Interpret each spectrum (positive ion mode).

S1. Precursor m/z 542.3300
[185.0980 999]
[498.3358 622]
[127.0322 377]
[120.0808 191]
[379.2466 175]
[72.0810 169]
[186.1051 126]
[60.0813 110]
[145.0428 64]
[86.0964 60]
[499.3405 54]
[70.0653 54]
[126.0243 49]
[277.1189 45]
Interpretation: Small ions: 120.0808 C8H10N+, 86.0964 C5H12N+, 72.0810 C4H10N+, 70.0653 C4H8N+, 60.0813 C3H10N+. Possible markers: 120.0808 (phenylalanine immonium). Formula: undetermined. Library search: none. Eluted at 220 s.

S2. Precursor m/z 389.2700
[104.0705 999]
[353.2470 362] <C24H33O2+>
[371.2578 333] <C24H35O3+>
[86.0602 210]
[95.0854 177] <C7H11+>
[211.1480 168] <C16H19+>
[335.2364 143] <C24H31O+>
[389.2737 126]
[147.1170 118] <C11H15+>
[159.1167 114] <C12H15+>
[252.1866 111] <C19H24+•>
[123.0803 104] <C8H11O+>
[81.0700 102] <C6H9+>
[145.1010 102] <C11H13+>
[107.0855 98] <C8H11+>
[133.1008 91] <C10H13+>
[204.1591 91]
[101.0596 81] <C5H9O2+>
Interpretation: Best ion formula, uncertain: C24H37O4+. Eluted at 221 s.

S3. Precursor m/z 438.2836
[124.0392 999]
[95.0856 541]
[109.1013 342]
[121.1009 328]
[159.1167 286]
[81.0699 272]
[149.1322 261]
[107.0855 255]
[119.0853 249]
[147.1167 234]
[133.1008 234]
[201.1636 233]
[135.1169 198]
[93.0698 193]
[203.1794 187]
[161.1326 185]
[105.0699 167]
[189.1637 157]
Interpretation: Ranked ion formulas (unconfirmed): C24H40NO6+ (100% of fragment height). Under C24H40NO6+: main product ions: 203.1794 C15H23+, 201.1636 C15H21+, 189.1637 C14H21+, 161.1326 C12H17+, 159.1167 C12H15+, 149.1322 C11H17+, 147.1167 C11H15+, 135.1169 C10H15+, 133.1008 C10H13+, 121.1009 C9H13+, 119.0853 C9H11+, 109.1013 C8H13+, 107.0855 C8H11+, 105.0699 C8H9+, 95.0856 C7H11+, 93.0698 C7H9+, 81.0699 C6H9+. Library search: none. Eluted at 221 s.

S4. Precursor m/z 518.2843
[110.0713 999]
[518.2854 744] <C23H46NNaO8P+ precursor>
[104.1070 716] <C5H14NO+>
[156.0765 506]
[86.0964 318] <C5H12N+>
[69.0701 102] <C5H9+>
[146.9821 83] <C2H5NaO4P+>
[107.0856 76] <C8H11+>
[120.0807 74] <C8H10N+>
[95.0857 73] <C7H11+>
[335.2180 71] <C18H32NaO4+>
[84.0807 62] <C5H10N+>
[93.0695 59] <C7H9+>
[114.0545 56] <C5H8NO2+>
[95.0603 55]
[70.0655 54] <C4H8N+>
[495.1562 53]
[130.0505 53] <C5H8NO3+>
Interpretation: Best ion formula, uncertain: C23H46NNaO8P+. Class: Glycerophospholipids. This scan alone may not settle the call. Eluted at 221 s.

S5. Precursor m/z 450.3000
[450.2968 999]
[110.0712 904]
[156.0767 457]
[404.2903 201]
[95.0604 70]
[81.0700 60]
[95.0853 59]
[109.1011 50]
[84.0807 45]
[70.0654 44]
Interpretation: Small ions: 156.0767 C6H10N3O2+, 110.0712 C5H8N3+, 109.1011 C8H13+, 95.0853 C7H11+, 95.0604 C5H7N2+, 84.0807 C5H10N+, 81.0700 C6H9+. Possible markers: 110.0712 (histidine immonium). Formula: undetermined. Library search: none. Eluted at 222 s.

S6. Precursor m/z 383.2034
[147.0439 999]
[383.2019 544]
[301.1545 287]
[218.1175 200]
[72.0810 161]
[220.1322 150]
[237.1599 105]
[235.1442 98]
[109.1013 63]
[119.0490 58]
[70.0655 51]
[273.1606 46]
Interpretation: Small ions: 109.1013 C8H13+, 72.0810 C4H10N+, 70.0655 C4H8N+. Formula: undetermined. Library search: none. Eluted at 222 s.

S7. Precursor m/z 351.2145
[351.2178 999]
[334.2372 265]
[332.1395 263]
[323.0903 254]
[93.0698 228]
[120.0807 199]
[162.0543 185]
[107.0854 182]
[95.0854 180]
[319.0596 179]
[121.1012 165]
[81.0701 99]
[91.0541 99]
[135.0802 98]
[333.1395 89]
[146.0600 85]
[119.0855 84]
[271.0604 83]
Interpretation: Small ions: 135.0802 C9H11O+, 121.1012 C9H13+, 120.0807 C8H10N+, 119.0855 C9H11+, 107.0854 C8H11+, 95.0854 C7H11+, 93.0698 C7H9+, 91.0541 C7H7+, 81.0701 C6H9+. Possible markers: 120.0807 (phenylalanine immonium), 91.0541 (benzyl or tropylium). Formula: undetermined. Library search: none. Eluted at 222 s.

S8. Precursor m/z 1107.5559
[141.0181 999] <C6H5O4+>
[421.3459 912] <C30H45O+>
[439.3574 791] <C30H47O2+>
[85.0285 651] <C4H5O2+>
[97.0283 505] <C5H5O2+>
[145.0495 494] <C6H9O4+>
[163.0600 470] <C6H11O5+>
[95.0855 422] <C7H11+>
[127.0388 374] <C6H7O3+>
[91.0389 369] <C3H7O3+>
[109.1011 360] <C8H13+>
[149.1322 358] <C11H17+>
[201.1636 301] <C15H21+>
[147.1168 283] <C11H15+>
[121.1008 242] <C9H13+>
[119.0852 240] <C9H11+>
[161.1326 233] <C12H17+>
[135.1166 232] <C10H15+>
Interpretation: Tentatively CC1(C)CC2C3=CCC4C5(C)CCC(OC6OC(C(=O)O)C(O)C(O)C6OC6OC(CO)C(O)C(O)C6OC6OC(CO)C(O)C(O)C6O)C(C)(CO)C5CCC4(C)C3(C)CCC2(C)C(OC2OCC(O)C(O)C2O)C1O or a related isomer (C53H86O24, [M+H]+). Class: Prenol lipids. Eluted at 222 s.
Possible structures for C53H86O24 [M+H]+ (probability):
  Soyasaponin A2, CC1(C)CC2C3=CCC4C5(C)CCC(OC6OC(C(=O)O)C(O)C(O)C6OC6OC(CO)C(O)C(O)C6O)C(C)(CO)C5CCC4(C)C3(C)CCC2(C)C(OC2OCC(O)C(OC3OC(CO)C(O)C(O)C3O)C2O)C1O, p=0.30
  CC1(C)CC2C3=CCC4C5(C)CCC(OC6OC(C(=O)O)C(O)C(O)C6OC6OC(CO)C(O)C(O)C6O)C(C)(CO)C5CCC4(C)C3(C)CCC2(C)C(OC2OCC(O)C(O)C2OC2OC(CO)C(O)C(O)C2O)C1O, p=0.12
  CC1(C)CC2C3=CCC4C5(C)CCC(OC6OC(C(=O)O)C(O)C(O)C6OC6OC(CO)C(O)C(O)C6OC6OC(CO)C(O)C(O)C6O)C(C)(CO)C5CCC4(C)C3(C)CCC2(C)C(OC2OCC(O)C(O)C2O)C1O, p=0.06
  CC1(C)CC(O)C2(CO)C(O)CC3(C)C(=CCC4C5(C)CCC(OC6OC(C(=O)O)C(O)C(OC7OCC(O)C(O)C7OC7OC(CO)C(O)C(O)C7O)C6OC6OC(CO)C(O)C(O)C6O)C(C)(C)C5CCC43C)C2C1, p=0.06
  something else, p=0.46

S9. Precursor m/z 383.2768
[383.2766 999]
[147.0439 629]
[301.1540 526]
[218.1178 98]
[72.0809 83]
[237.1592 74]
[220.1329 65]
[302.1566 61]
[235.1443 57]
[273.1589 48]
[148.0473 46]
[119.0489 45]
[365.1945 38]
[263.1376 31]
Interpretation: Best ion formula, uncertain: C20H40NaO5+. The call may need more than this one scan. Eluted at 223 s.

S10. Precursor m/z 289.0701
[163.0389 999] <C9H7O3+>
[153.0181 879] <C7H5O4+>
[289.0701 875] <C15H13O6+ precursor>
[179.0338 109] <C9H7O4+>
[171.0287 96] <C7H7O5+>
[81.0699 93]
[145.0282 86] <C9H5O2+>
[95.0855 77]
[123.1168 75]
[107.0853 65]
[109.1011 65]
[93.0699 57] <C7H9+>
[121.1009 55]
[133.1009 46]
[135.0441 42] <C8H7O2+>
[271.1686 40]
Interpretation: Likely Eriodictyol, O=C1CC(c2ccc(O)c(O)c2)Oc2cc(O)cc(O)c21 or a close isomer (C15H12O6, [M+H]+). Eluted at 223 s.
Possible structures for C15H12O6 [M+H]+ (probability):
  Eriodictyol, O=C1CC(c2ccc(O)c(O)c2)Oc2cc(O)cc(O)c21, p=0.45
  2',3,4,4',6'-pentahydroxychalcone, O=C(C=Cc1ccc(O)c(O)c1)c1c(O)cc(O)cc1O, p=0.22
  something else, p=0.33

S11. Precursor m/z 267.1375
[107.0491 999] <C7H7O+>
[133.0646 335] <C9H9O+>
[267.1377 250] <C18H19O2+ precursor>
[147.0804 186] <C10H11O+>
[81.0699 177] <C6H9+>
[159.0804 158] <C11H11O+>
[95.0854 157] <C7H11+>
[123.1166 97]
[71.0495 88] <C4H7O+>
[121.0648 87] <C8H9O+>
[249.1842 76]
[109.1011 70] <C8H13+>
[105.0334 69] <C7H5O+>
[121.1011 64] <C9H13+>
[139.0751 62] <C8H11O2+>
[93.0699 60] <C7H9+>
[107.0854 59] <C8H11+>
[137.1326 54]
Interpretation: Best ion formula, uncertain: C18H19O2+. The call may need more than this one scan. Eluted at 223 s.

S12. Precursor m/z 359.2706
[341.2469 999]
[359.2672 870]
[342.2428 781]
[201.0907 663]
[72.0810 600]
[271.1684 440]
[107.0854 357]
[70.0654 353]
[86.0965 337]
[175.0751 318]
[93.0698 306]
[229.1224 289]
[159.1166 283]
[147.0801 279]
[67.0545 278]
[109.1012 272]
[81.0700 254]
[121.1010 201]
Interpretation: Small ions: 159.1166 C12H15+, 121.1010 C9H13+, 109.1012 C8H13+, 107.0854 C8H11+, 93.0698 C7H9+, 86.0965 C5H12N+, 81.0700 C6H9+, 72.0810 C4H10N+, 70.0654 C4H8N+, 67.0545 C5H7+. Possible markers: 86.0965 (leucine or isoleucine immonium), 70.0654 (proline immonium). Formula: undetermined. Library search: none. Eluted at 224 s.

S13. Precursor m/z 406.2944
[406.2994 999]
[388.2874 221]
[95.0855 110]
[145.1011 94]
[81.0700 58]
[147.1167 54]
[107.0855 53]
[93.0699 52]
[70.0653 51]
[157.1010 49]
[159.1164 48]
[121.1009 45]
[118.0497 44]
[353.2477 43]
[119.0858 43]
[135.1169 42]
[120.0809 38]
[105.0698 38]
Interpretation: Small ions: 159.1164 C12H15+, 157.1010 C12H13+, 147.1167 C11H15+, 145.1011 C11H13+, 135.1169 C10H15+, 121.1009 C9H13+, 120.0809 C8H10N+, 119.0858 C9H11+, 118.0497 C4H8NO3+, 107.0855 C8H11+, 105.0698 C8H9+, 95.0855 C7H11+, 93.0699 C7H9+, 81.0700 C6H9+, 70.0653 C4H8N+. Possible markers: 120.0809 (phenylalanine immonium), 70.0653 (proline immonium). Formula: undetermined. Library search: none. Eluted at 224 s.

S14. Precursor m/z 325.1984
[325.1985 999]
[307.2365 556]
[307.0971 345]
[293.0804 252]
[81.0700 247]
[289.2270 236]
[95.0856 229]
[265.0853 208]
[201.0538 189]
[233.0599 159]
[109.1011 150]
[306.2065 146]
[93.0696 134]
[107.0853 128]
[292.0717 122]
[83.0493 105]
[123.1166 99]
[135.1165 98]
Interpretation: Small ions: 135.1165 C10H15+, 123.1166 C9H15+, 109.1011 C8H13+, 107.0853 C8H11+, 95.0856 C7H11+, 93.0696 C7H9+, 83.0493 C5H7O+, 81.0700 C6H9+. Formula: undetermined. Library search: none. Eluted at 225 s.

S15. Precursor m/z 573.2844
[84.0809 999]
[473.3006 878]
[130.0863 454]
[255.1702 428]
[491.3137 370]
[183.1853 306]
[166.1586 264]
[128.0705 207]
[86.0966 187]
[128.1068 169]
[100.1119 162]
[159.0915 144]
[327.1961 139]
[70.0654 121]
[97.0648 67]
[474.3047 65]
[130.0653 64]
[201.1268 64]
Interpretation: Small ions: 166.1586 C11H20N+, 159.0915 C10H11N2+, 130.0863 C6H12NO2+, 130.0653 C9H8N+, 128.0705 C6H10NO2+, 100.1119 C6H14N+, 97.0648 C6H9O+, 86.0966 C5H12N+, 84.0809 C5H10N+, 70.0654 C4H8N+. Possible markers: 86.0966 (leucine or isoleucine immonium), 84.0809 (lysine or pipecolate immonium). Ranked ion formulas (unconfirmed): C27H45N2O9S+ (100% of fragment height). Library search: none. Eluted at 225 s.

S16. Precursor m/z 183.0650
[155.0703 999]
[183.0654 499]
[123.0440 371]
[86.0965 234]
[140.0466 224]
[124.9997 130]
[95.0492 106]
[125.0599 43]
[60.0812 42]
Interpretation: Precursor loses CO to 155.0703, C2H4O2 to 123.0440. Small ions: 155.0703 C8H11O3+, 123.0440 C7H7O2+, 95.0492 C6H7O+. Formula: undetermined. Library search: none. Eluted at 226 s.

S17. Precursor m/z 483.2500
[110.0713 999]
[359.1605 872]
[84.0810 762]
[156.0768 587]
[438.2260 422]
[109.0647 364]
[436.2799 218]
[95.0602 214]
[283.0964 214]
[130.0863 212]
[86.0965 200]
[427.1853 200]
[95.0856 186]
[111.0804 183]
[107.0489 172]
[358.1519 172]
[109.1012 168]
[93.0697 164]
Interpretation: Small ions: 156.0768 C6H10N3O2+, 130.0863 C6H12NO2+, 111.0804 C7H11O+, 110.0713 C5H8N3+, 109.1012 C8H13+, 109.0647 C7H9O+, 95.0856 C7H11+, 95.0602 C5H7N2+, 93.0697 C7H9+, 86.0965 C5H12N+, 84.0810 C5H10N+. Possible markers: 110.0713 (histidine immonium), 86.0965 (leucine or isoleucine immonium), 84.0810 (lysine or pipecolate immonium). Formula: undetermined. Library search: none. Eluted at 227 s.

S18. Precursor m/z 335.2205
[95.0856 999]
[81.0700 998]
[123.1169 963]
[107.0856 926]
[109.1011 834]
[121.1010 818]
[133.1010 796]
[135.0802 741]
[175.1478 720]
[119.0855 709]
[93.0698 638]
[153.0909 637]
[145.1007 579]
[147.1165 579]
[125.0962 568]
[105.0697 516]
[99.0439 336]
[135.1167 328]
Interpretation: Small ions: 147.1165 C11H15+, 145.1007 C11H13+, 135.1167 C10H15+, 133.1010 C10H13+, 125.0962 C8H13O+, 123.1169 C9H15+, 121.1010 C9H13+, 119.0855 C9H11+, 109.1011 C8H13+, 107.0856 C8H11+, 105.0697 C8H9+, 99.0439 C5H7O2+, 95.0856 C7H11+, 93.0698 C7H9+, 81.0700 C6H9+. Formula: undetermined. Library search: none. Eluted at 227 s.

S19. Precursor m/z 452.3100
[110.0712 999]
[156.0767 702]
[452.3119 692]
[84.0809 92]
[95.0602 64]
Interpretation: Ranked ion formulas (unconfirmed): C24H42N3O5+ (95% of fragment height). If right, neutral C24H41N3O5, [M+H]+. Under C24H42N3O5+: fragment formulas: 156.0767 C6H10N3O2+, 110.0712 C5H8N3+, 95.0602 C5H7N2+, 84.0809 C5H10N+. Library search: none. Eluted at 227 s.

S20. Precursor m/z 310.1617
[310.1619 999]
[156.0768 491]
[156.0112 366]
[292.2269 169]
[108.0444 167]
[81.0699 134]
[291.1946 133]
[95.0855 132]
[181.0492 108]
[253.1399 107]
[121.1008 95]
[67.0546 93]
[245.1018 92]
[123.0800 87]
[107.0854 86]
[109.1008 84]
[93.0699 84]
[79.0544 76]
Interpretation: Small ions: 121.1008 C9H13+, 109.1008 C8H13+, 108.0444 C6H6NO+, 107.0854 C8H11+, 95.0855 C7H11+, 93.0699 C7H9+, 81.0699 C6H9+, 79.0544 C6H7+, 67.0546 C5H7+. Formula: undetermined. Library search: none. Eluted at 227 s.

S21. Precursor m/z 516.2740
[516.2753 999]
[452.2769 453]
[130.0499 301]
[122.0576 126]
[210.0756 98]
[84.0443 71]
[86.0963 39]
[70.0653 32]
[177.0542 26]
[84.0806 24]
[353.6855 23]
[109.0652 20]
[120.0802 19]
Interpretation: Small ions: 130.0499 C5H8NO3+, 86.0963 C5H12N+, 84.0806 C5H10N+, 84.0443 C4H6NO+, 70.0653 C4H8N+. Possible markers: 84.0443 (glutamate or glutamine fragment). Formula: undetermined. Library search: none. Eluted at 228 s.

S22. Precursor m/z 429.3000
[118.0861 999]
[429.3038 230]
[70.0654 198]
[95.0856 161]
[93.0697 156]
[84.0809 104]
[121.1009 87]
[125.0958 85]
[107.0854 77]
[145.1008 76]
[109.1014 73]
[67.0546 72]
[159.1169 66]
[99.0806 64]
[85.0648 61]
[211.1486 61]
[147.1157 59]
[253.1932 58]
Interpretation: Small ions: 159.1169 C12H15+, 145.1008 C11H13+, 121.1009 C9H13+, 118.0861 C5H12NO2+, 109.1014 C8H13+, 107.0854 C8H11+, 99.0806 C6H11O+, 95.0856 C7H11+, 93.0697 C7H9+, 85.0648 C5H9O+, 84.0809 C5H10N+, 70.0654 C4H8N+, 67.0546 C5H7+. Possible markers: 70.0654 (proline immonium). Formula: undetermined. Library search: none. Eluted at 230 s.

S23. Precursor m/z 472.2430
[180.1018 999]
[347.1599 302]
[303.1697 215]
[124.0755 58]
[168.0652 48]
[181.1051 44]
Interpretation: Small ions: 124.0755 C7H10NO+. Ranked ion formulas (unconfirmed): C25H34N3O6+ (90% of fragment height). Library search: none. Eluted at 230 s.

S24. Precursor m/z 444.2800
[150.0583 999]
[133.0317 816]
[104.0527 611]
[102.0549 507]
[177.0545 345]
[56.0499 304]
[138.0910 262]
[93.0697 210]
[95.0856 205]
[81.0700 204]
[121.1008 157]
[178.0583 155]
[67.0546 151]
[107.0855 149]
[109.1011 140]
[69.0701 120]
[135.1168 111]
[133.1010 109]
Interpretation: Small ions: 135.1168 C10H15+, 133.1010 C10H13+, 121.1008 C9H13+, 109.1011 C8H13+, 107.0855 C8H11+, 102.0549 C4H8NO2+, 95.0856 C7H11+, 93.0697 C7H9+, 81.0700 C6H9+, 69.0701 C5H9+, 67.0546 C5H7+, 56.0499 C3H6N+. Formula: undetermined. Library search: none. Eluted at 230 s.

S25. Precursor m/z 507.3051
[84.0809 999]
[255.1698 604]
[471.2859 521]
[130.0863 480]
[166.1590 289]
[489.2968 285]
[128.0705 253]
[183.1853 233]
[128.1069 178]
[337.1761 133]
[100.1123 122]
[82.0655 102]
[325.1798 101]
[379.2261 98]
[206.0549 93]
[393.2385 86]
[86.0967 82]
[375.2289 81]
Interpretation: Precursor loses H2O to 489.2968, 2 H2O to 471.2859. Ranked ion formulas (unconfirmed): C27H43N2O7+ (93% of fragment height). If right, neutral C27H42N2O7, [M+H]+. Under C27H43N2O7+: assigned ions: 489.2968 C27H41N2O6+, 471.2859 C27H39N2O5+, 393.2385 C21H33N2O5+, 379.2261 C25H31O3+, 375.2289 C21H31N2O4+, 337.1761 C17H25N2O5+, 255.1698 C13H23N2O3+, 183.1853 C11H23N2+, 166.1590 C11H20N+, 130.0863 C6H12NO2+, 128.1069 C7H14NO+, 128.0705 C6H10NO2+, 100.1123 C6H14N+, 86.0967 C5H12N+, 84.0809 C5H10N+, 82.0655 C5H8N+. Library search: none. Eluted at 230 s.

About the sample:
Sample origin: Homo sapiens
MS platform: Q Exactive
Preparation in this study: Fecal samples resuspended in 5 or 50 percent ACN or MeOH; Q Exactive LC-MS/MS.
Extract: 5% acetonitrile
Material: feces
Title: Fecal characterization test dataset
Keywords: feces
Accession: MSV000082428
